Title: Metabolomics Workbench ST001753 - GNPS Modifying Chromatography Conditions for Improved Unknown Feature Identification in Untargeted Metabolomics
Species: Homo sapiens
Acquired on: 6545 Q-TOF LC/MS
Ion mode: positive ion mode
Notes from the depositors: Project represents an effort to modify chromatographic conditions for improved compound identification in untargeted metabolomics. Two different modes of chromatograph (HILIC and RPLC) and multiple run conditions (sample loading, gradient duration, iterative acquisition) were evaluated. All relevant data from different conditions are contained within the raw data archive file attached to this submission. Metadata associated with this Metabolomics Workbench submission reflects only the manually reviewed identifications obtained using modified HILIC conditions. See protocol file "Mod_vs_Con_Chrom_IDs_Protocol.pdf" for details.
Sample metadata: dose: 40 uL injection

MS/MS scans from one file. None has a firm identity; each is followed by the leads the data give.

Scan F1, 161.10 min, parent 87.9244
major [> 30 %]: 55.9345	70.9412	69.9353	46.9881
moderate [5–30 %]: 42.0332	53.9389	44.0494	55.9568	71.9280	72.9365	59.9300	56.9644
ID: Reads as inorganic or metal-containing ion. Estimated probability 0.80.

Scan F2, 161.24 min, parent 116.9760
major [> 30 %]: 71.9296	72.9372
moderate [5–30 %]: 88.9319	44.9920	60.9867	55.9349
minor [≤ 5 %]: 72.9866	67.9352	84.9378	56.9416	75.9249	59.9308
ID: Reads as inorganic or metal-containing ion. Estimated probability 0.80.

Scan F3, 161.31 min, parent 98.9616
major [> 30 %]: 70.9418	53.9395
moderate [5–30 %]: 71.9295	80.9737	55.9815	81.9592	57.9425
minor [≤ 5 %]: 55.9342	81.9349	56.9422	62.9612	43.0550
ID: Reads as inorganic or metal-containing ion. Estimated probability 0.80.

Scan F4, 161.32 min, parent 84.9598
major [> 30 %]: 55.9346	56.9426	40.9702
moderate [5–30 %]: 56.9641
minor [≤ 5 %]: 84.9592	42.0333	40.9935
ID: Reads as inorganic or metal-containing ion. Estimated probability 0.80.

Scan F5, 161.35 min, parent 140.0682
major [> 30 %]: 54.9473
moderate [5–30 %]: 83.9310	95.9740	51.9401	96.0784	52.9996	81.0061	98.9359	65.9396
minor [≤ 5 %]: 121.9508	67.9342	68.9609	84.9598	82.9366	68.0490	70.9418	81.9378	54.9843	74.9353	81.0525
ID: Tentative composition C5H11NNaO2+. The call may need more than this one scan. Some main peaks are unassigned, so the spectrum may be mixed.

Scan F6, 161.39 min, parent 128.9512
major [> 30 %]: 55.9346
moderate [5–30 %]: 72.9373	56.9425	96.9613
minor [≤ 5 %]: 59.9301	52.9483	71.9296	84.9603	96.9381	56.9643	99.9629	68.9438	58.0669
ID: Reads as inorganic or metal-containing ion. Estimated probability 0.80.

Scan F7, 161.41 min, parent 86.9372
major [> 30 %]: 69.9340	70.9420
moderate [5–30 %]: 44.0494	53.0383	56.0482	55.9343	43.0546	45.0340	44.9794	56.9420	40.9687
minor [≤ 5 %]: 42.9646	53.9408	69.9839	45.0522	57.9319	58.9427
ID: No annotation.

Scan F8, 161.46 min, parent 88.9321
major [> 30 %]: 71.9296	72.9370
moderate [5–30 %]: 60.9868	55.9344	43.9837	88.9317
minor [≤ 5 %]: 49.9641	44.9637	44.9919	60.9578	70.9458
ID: Reads as inorganic or metal-containing ion. Estimated probability 0.80.

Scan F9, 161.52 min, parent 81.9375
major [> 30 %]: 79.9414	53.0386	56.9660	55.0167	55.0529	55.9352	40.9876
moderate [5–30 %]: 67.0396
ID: Reads as inorganic or metal-containing ion. This scan alone may not settle the call. Estimated probability 0.78.

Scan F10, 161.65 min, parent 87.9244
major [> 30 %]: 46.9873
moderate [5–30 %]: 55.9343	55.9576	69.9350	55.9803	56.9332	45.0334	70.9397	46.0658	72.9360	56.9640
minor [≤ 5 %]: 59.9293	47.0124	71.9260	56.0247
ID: Reads as inorganic or metal-containing ion. Estimated probability 0.80.

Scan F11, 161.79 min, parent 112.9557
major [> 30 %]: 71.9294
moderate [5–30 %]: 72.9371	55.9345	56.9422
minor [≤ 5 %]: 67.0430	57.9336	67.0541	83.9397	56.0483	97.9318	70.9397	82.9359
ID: Reads as inorganic or metal-containing ion. Estimated probability 0.80.

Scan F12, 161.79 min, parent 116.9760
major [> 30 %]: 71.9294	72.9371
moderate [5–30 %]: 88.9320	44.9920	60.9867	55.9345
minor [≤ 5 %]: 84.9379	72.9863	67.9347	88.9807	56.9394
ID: Reads as inorganic or metal-containing ion. Estimated probability 0.80.

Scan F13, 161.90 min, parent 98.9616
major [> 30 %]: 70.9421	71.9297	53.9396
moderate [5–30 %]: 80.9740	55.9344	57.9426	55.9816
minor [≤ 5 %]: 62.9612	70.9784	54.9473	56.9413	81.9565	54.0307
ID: Reads as inorganic or metal-containing ion. Estimated probability 0.80.

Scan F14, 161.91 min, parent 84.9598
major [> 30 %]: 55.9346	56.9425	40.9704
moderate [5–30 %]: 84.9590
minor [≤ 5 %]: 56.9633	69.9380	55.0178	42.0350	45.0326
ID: Reads as inorganic or metal-containing ion. Estimated probability 0.80.

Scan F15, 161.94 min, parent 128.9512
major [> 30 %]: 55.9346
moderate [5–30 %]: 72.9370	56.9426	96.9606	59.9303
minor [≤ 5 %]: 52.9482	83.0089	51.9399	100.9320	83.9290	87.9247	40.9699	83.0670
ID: Reads as inorganic or metal-containing ion. Estimated probability 0.80.

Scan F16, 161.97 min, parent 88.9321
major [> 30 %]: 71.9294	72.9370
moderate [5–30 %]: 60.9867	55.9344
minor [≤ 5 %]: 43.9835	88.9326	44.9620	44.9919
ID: Reads as inorganic or metal-containing ion. Estimated probability 0.80.

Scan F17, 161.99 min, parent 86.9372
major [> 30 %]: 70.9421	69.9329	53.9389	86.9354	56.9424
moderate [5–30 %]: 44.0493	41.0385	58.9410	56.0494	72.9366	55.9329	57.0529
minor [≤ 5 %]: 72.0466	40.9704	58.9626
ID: Neutral losses: CO to 58.9410.

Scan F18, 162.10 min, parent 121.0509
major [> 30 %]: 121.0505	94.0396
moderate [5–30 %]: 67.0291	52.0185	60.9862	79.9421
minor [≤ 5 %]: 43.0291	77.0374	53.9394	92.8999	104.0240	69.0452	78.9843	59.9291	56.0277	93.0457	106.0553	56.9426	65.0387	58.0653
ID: Likely Purine, c1ncc2nc[nH]c2n1 (C5H4N4, [M+H]+). Estimated probability 0.80.
Peak assignments: 52.0185: C3H2N+; 67.0291: C3H3N2+; 94.0396: C4H4N3+; 121.0505: C5H5N4+ (precursor)
Ranked candidates for C5H4N4 [M+H]+: Purine, c1ncc2nc[nH]c2n1 80%; 4-aminopyrimidine-5-carbonitrile, N#Cc1cncnc1N 4%; 1H-pyrrolo[2,3-d]imidazol-5-imine, N=C1C=c2[nH]cnc2=N1 3%; not listed 13%

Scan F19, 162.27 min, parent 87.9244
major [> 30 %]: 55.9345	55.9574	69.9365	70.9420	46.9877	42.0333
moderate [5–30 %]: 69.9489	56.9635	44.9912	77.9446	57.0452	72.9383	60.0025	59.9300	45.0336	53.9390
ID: Reads as inorganic or metal-containing ion. Estimated probability 0.80.
